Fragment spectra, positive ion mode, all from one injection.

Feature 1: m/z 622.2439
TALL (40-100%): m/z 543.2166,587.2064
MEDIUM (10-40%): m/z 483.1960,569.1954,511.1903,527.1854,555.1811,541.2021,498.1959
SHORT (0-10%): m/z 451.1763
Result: Candidate ion formulas, none certain: C29H40N3O10S+ (score 0.14, explains 97%). Neutral losses: H2O + NH3 to 587.2064. tR 6.8 min.

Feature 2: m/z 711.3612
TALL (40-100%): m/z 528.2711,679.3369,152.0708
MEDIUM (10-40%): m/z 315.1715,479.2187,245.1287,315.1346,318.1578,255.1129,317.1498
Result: Neutral losses: CH4O to 679.3369. By mass alone: 152.0708 C8H10NO2+. tR 6.8 min.

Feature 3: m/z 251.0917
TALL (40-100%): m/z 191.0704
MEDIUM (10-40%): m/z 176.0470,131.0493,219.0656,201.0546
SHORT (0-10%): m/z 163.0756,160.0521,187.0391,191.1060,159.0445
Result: Tentatively dimethyl 2-[(4-hydroxyphenyl)methylidene]butanedioate, COC(=O)CC(=Cc1ccc(O)cc1)C(=O)OC or a related isomer (C13H14O5, [M+H]+). tR 6.8 min.
Peak assignments: 219.0656 C12H11O4+; 201.0546 C12H9O3+; 191.0704 C11H11O3+; 187.0391 C11H7O3+; 176.0470 C10H8O3+•; 163.0756 C10H11O2+; 159.0445 C10H7O2+; 131.0493 C9H7O+

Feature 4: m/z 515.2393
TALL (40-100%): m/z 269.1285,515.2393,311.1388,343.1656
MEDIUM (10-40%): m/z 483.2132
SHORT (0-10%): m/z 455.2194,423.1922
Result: Candidate ion formulas, none certain: C27H35N2O8+ (score 0.50, explains 95%). Neutral losses: CH4O to 483.2132. tR 6.9 min.

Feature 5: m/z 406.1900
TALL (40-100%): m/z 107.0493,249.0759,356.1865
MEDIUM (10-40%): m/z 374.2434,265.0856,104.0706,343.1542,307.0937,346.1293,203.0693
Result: By mass alone: 107.0493 C7H7O+, 104.0706 C4H10NO2+. tR 6.9 min.

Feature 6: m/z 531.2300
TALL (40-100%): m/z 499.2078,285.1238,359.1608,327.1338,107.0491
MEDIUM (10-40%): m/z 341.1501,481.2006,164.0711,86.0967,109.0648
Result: By mass alone: 109.0648 C7H9O+, 107.0491 C7H7O+, 86.0967 C5H12N+. tR 7.0 min.

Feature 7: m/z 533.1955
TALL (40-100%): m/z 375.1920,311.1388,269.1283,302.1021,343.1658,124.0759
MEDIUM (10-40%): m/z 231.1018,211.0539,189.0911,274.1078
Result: Candidate ion formulas, none certain: C26H33N2O8S+ (score 0.64, explains 100%). Under C26H33N2O8S+: fragment formulas: 375.1920 C20H27N2O5+, 343.1658 C19H23N2O4+, 311.1388 C18H19N2O3+, 302.1021 C16H16NO5+, 274.1078 C15H16NO4+, 269.1283 C16H17N2O2+, 231.1018 C14H15O3+, 189.0911 C12H13O2+, 124.0759 C7H10NO+. tR 7.0 min.

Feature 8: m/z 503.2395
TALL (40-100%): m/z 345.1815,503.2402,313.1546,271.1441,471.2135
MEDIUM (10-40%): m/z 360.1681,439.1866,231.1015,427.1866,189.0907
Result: Candidate ion formulas, none certain: C26H35N2O8+ (score 0.84, explains 100%). Under C26H35N2O8+: fragment formulas: 471.2135 C25H31N2O7+, 439.1866 C24H27N2O6+, 427.1866 C23H27N2O6+, 345.1815 C19H25N2O4+, 313.1546 C18H21N2O3+, 271.1441 C16H19N2O2+, 231.1015 C14H15O3+, 189.0907 C12H13O2+. Neutral losses: CH4O to 471.2135. tR 7.0 min.

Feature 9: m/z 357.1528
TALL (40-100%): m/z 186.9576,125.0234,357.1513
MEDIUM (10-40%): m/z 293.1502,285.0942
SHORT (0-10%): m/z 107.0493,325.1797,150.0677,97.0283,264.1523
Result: Best ion formula, uncertain: C15H26NaO8+. Another ion of the same compound would help confirm this. Some main peaks are unassigned, so the spectrum may be mixed. tR 7.0 min.

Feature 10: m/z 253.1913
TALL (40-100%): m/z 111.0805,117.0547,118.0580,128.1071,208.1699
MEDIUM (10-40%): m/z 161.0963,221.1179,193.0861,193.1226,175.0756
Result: Best ion formula, uncertain: C14H25N2O2+. The call may need more than this one scan. tR 7.0 min.
Peak assignments: 208.1699 C13H22NO+; 193.1226 C12H17O2+; 161.0963 C11H13O+; 128.1071 C7H14NO+; 111.0805 C7H11O+

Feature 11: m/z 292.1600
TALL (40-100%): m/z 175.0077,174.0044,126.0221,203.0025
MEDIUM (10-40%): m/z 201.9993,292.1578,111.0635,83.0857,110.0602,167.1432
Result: By mass alone: 83.0857 C6H11+. tR 7.1 min.

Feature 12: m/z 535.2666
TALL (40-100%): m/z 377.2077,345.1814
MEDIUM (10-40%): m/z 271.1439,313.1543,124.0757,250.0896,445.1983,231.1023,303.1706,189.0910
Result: By mass alone: 124.0757 C7H10NO+. tR 7.1 min.

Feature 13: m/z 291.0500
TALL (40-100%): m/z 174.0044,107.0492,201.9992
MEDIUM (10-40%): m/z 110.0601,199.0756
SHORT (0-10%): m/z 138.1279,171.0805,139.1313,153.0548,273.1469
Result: By mass alone: 153.0548 C8H9O3+, 110.0601 C6H8NO+, 107.0492 C7H7O+. tR 7.1 min.

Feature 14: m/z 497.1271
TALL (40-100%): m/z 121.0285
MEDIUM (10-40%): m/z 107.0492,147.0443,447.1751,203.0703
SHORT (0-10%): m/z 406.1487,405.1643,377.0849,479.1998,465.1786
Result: Candidate ion formulas, none certain: C15H30O16P+ (score 0.48, explains 69%); C20H26NaO13+ (score 0.42, explains 74%). By mass alone: 107.0492 C7H7O+. tR 7.1 min.

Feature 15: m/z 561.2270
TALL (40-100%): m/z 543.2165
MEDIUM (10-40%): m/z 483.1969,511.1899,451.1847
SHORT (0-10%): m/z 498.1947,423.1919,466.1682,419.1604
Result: Candidate ion formulas, none certain: C28H37N2O8S+ (score 0.59, explains 94%). The first would be C28H36N2O8S as [M+H]+. Under C28H37N2O8S+: main product ions: 543.2165 C28H35N2O7S+, 511.1899 C27H31N2O6S+, 498.1947 C27H32NO6S+, 483.1969 C26H31N2O5S+, 466.1682 C26H28NO5S+, 423.1919 C24H27N2O5+. Neutral losses: H2O to 543.2165. tR 7.2 min.

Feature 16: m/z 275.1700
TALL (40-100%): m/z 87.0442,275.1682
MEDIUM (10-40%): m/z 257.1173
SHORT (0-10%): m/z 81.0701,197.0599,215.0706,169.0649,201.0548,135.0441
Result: No confident match or formula. tR 7.2 min.

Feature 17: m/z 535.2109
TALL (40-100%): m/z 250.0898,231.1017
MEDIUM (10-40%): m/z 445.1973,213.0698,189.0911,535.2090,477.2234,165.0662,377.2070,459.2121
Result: Best ion formula, uncertain: C26H35N2O8S+. tR 7.2 min.
Peak assignments: 535.2090 C26H35N2O8S+ (precursor); 477.2234 C24H33N2O8+; 459.2121 C24H31N2O7+; 445.1973 C23H29N2O7+; 377.2070 C20H29N2O5+; 250.0898 C13H16NO2S+; 231.1017 C14H15O3+; 189.0911 C12H13O2+; 165.0662 C8H9N2O2+

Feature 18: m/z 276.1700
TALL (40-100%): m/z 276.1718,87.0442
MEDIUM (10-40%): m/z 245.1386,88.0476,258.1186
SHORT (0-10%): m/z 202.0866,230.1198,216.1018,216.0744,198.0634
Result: By mass alone: 87.0442 C4H7O2+. tR 7.2 min.

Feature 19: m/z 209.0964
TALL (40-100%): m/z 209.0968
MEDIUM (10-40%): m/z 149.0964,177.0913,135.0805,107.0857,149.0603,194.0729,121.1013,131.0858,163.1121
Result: Best ion formula, uncertain: C15H13O+. tR 7.2 min.

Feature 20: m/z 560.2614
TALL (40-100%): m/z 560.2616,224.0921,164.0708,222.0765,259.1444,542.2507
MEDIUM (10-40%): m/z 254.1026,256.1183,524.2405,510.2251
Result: Candidate ion formulas, none certain: C28H38N3O9+ (score 0.48, explains 100%); C29H42N3O4S2+ (score 0.16, explains 98%). Neutral losses: H2O to 542.2507, 2 H2O to 524.2405. tR 7.2 min.

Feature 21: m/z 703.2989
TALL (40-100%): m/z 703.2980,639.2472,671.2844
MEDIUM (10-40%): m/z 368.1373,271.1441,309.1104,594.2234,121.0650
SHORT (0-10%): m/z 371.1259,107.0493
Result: By mass alone: 121.0650 C8H9O+, 107.0493 C7H7O+. tR 7.2 min.

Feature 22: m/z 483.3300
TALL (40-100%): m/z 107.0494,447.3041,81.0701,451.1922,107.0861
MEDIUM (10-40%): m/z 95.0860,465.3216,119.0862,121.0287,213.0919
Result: Best ion formula, uncertain: C27H47O7+. tR 7.3 min.
Peak assignments: 465.3216 C27H45O6+; 213.0919 C14H13O2+; 121.0287 C7H5O2+; 119.0862 C9H11+; 107.0861 C8H11+; 107.0494 C7H7O+; 95.0860 C7H11+; 81.0701 C6H9+

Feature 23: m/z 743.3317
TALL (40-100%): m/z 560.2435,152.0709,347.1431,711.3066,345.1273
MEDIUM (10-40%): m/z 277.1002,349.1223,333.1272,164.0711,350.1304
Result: Neutral losses: CH4O to 711.3066. By mass alone: 152.0709 C8H10NO2+. tR 7.3 min.

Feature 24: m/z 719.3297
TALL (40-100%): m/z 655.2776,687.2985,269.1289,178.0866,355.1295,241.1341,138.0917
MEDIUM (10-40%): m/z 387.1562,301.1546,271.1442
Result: By mass alone: 138.0917 C8H12NO+. tR 7.3 min.

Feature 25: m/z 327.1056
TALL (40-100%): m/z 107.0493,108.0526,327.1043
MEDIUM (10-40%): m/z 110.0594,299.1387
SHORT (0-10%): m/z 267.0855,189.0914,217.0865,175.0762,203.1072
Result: Best ion formula, uncertain: C13H20NaO8+. This scan alone may not settle the call. tR 7.4 min.
Peak assignments: 327.1043 C13H20NaO8+ (precursor); 189.0914 C12H13O2+; 175.0762 C11H11O2+; 107.0493 C7H7O+

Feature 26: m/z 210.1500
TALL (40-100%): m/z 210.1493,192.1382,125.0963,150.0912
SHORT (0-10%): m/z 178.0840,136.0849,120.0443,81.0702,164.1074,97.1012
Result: Ion C12H20NO2+, likely [M+H]+ of C12H19NO2; structure open. tR 7.4 min.
Peak assignments: 210.1493 C12H20NO2+ (precursor); 192.1382 C12H18NO+; 164.1074 C10H14NO+; 150.0912 C9H12NO+; 125.0963 C8H13O+; 97.1012 C7H13+; 81.0702 C6H9+

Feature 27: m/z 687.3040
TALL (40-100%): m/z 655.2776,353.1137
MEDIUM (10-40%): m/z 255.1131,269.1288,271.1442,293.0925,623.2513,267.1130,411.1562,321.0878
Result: Best ion formula, uncertain: C37H43N4O9+. tR 7.4 min.
Peak assignments: 655.2776 C36H39N4O8+; 623.2513 C35H35N4O7+; 411.1562 C22H23N2O6+; 353.1137 C19H17N2O5+; 321.0878 C18H13N2O4+; 293.0925 C17H13N2O3+; 271.1442 C16H19N2O2+; 269.1288 C16H17N2O2+; 267.1130 C16H15N2O2+; 255.1131 C15H15N2O2+

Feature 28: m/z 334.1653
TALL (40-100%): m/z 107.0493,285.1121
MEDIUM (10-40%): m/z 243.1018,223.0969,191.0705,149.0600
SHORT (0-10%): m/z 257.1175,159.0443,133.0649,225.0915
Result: Best ion formula, uncertain: C18H24NO5+. tR 7.4 min.
Peak assignments: 285.1121 C17H17O4+; 257.1175 C16H17O3+; 243.1018 C15H15O3+; 225.0915 C15H13O2+; 223.0969 C12H15O4+; 191.0705 C11H11O3+; 159.0443 C10H7O2+; 149.0600 C9H9O2+; 133.0649 C9H9O+; 107.0493 C7H7O+

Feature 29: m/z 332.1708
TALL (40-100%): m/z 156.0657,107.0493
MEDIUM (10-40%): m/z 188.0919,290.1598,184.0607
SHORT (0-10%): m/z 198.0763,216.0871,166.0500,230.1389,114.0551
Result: Ion C15H26NO7+, likely [M+H]+ of C15H25NO7; structure open. Likely class: Carboxylic acids and derivatives. tR 7.5 min.
Peak assignments: 290.1598 C13H24NO6+; 230.1389 C11H20NO4+; 216.0871 C9H14NO5+; 198.0763 C9H12NO4+; 188.0919 C8H14NO4+; 184.0607 C8H10NO4+; 166.0500 C8H8NO3+; 156.0657 C7H10NO3+; 114.0551 C5H8NO2+; 107.0493 C7H7O+

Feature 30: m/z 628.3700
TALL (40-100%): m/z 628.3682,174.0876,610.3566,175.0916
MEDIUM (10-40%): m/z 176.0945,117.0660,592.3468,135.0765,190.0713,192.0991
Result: By mass alone: 174.0876 C6H12N3O3+, 117.0660 C4H9N2O2+. tR 7.5 min.

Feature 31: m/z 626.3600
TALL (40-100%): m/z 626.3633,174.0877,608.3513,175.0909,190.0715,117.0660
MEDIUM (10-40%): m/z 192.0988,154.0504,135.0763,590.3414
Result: Neutral losses: H2O to 608.3513. By mass alone: 174.0877 C6H12N3O3+, 154.0504 C7H8NO3+, 117.0660 C4H9N2O2+. tR 7.5 min.

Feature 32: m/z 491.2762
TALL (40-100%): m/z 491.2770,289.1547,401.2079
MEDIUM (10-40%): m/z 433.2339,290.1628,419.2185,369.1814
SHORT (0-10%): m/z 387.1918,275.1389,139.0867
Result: Candidate ion formulas, none certain: C26H39N2O7+ (score 0.16, explains 88%). By mass alone: 139.0867 C7H11N2O+. tR 7.5 min.

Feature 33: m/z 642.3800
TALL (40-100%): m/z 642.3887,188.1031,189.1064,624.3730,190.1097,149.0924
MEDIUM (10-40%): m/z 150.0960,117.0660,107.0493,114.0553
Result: By mass alone: 149.0924 C5H13N2O3+, 117.0660 C4H9N2O2+, 114.0553 C5H8NO2+, 107.0493 C7H7O+. tR 7.6 min.

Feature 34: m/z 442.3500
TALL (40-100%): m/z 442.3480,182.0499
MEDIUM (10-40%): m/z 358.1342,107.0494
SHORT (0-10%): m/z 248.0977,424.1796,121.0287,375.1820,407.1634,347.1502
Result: By mass alone: 107.0494 C7H7O+. tR 7.6 min.

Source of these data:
Source given for the study: environmental samples
MS platform: Q Exactive
Preparation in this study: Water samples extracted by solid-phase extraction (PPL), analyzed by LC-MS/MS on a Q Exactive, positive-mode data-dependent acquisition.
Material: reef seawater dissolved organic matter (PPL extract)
Setting: coral reef, Moorea
Extract: solid-phase extraction (PPL)
Data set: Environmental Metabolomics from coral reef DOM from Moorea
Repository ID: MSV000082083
